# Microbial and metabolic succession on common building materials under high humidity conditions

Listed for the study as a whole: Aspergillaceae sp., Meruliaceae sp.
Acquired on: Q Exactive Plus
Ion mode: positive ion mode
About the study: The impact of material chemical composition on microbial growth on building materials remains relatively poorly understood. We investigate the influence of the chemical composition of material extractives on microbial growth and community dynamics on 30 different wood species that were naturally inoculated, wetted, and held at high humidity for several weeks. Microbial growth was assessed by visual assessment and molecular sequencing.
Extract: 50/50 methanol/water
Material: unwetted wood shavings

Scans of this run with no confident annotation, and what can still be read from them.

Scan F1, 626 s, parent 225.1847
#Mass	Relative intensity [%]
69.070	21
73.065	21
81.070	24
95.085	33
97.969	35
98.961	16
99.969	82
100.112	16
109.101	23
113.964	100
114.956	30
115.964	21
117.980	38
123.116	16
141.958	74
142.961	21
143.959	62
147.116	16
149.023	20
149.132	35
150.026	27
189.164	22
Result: The ion is C14H25O2+. Another ion of the same compound would help confirm this. Much of the strong signal is not assigned to this ion.

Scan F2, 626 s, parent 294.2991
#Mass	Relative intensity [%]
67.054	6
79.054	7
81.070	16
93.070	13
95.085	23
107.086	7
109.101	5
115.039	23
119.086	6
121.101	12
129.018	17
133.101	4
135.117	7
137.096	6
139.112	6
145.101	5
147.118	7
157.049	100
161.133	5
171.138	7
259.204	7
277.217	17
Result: Small ions: 93.070 C7H9+, 81.070 C6H9+, 79.054 C6H7+, 67.054 C5H7+. Formula: undetermined. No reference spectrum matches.

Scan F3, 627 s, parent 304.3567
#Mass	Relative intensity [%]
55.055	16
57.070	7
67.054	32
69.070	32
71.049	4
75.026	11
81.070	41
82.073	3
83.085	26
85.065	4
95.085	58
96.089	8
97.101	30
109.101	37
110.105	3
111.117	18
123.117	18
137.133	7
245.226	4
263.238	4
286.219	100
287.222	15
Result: Small ions: 97.101 C7H13+, 95.085 C7H11+, 83.085 C6H11+, 81.070 C6H9+, 69.070 C5H9+, 67.054 C5H7+, 57.070 C4H9+, 55.055 C4H7+. Formula: undetermined. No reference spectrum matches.

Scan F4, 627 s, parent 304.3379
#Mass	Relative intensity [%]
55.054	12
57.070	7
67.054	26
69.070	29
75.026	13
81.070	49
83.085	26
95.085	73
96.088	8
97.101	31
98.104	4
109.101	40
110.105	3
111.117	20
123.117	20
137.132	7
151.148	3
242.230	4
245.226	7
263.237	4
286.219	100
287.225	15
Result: Small ions: 97.101 C7H13+, 95.085 C7H11+, 83.085 C6H11+, 81.070 C6H9+, 69.070 C5H9+, 67.054 C5H7+, 57.070 C4H9+, 55.054 C4H7+. Formula: undetermined. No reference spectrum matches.

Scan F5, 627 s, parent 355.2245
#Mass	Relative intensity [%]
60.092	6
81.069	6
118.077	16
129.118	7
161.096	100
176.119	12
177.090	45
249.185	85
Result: Small ions: 81.069 C6H9+. Formula candidates: C23H31O3+, score 0.46. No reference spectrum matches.

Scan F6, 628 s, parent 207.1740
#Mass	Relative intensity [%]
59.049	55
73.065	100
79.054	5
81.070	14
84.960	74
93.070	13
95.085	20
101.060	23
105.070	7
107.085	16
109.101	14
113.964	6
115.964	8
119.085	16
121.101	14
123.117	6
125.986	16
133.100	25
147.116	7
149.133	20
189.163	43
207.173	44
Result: C14H23O+; most likely C14H22O as [M+H]+. No structure assigned.
Peak formulas, by exact mass: 59.049 = C3H7O+ | 73.065 = C4H9O+ | 79.054 = C6H7+ | 81.070 = C6H9+ | 93.070 = C7H9+ | 95.085 = C7H11+ | 105.070 = C8H9+ | 107.085 = C8H11+ | 109.101 = C8H13+ (C6H10O lost) | 119.085 = C9H11+ (C5H12O lost) | 121.101 = C9H13+ (C5H10O lost) | 123.117 = C9H15+ (C5H8O lost) | 133.100 = C10H13+ (C4H10O lost) | 147.116 = C11H15+ (C3H8O lost) | 149.133 = C11H17+ (C3H6O lost) | 189.163 = C14H21+ (H2O lost) | 207.173 = C14H23O+ (precursor)

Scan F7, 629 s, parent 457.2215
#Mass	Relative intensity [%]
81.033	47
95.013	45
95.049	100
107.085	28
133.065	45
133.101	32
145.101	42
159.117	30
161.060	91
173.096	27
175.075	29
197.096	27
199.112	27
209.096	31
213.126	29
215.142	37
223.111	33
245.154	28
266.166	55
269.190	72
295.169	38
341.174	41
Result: C26H33O7+; most likely C26H32O7 as [M+H]+. No structure assigned.
Peak formulas, by exact mass: 81.033 = C5H5O+ | 95.013 = C5H3O2+ | 95.049 = C6H7O+ | 107.085 = C8H11+ | 133.065 = C9H9O+ | 133.101 = C10H13+ | 145.101 = C11H13+ | 159.117 = C12H15+ | 161.060 = C10H9O2+ | 173.096 = C12H13O+ | 175.075 = C11H11O2+ | 197.096 = C14H13O+ | 199.112 = C14H15O+ | 209.096 = C15H13O+ | 213.126 = C15H17O+ | 215.142 = C15H19O+ | 223.111 = C16H15O+ | 245.154 = C16H21O2+ | 266.166 = C19H22O+• | 269.190 = C19H25O+ | 295.169 = C20H23O2+ | 341.174 = C21H25O4+
Structure candidates for C26H32O7 [M+H]+, most likely first: 1,7-Dideacetoxy-1,7-Dioxo-3-Deacetylkhivorin, CC1(C)C(O)CC(=O)C2(C)C1CC(=O)C1(C)C2CCC2(C)C(c3ccoc3)OC(=O)C3OC321, p=0.11 | not listed, p=0.89

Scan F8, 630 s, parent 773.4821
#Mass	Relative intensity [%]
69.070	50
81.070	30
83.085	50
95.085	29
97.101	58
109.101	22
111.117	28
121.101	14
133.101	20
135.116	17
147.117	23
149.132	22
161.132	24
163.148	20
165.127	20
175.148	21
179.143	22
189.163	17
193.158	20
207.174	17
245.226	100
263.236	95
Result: Small ions: 165.127 C11H17O+, 163.148 C12H19+, 161.132 C12H17+, 149.132 C11H17+, 147.117 C11H15+, 135.116 C10H15+, 133.101 C10H13+, 121.101 C9H13+, 111.117 C8H15+, 109.101 C8H13+, 97.101 C7H13+, 95.085 C7H11+, 83.085 C6H11+, 81.070 C6H9+, 69.070 C5H9+. Formula: undetermined. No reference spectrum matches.
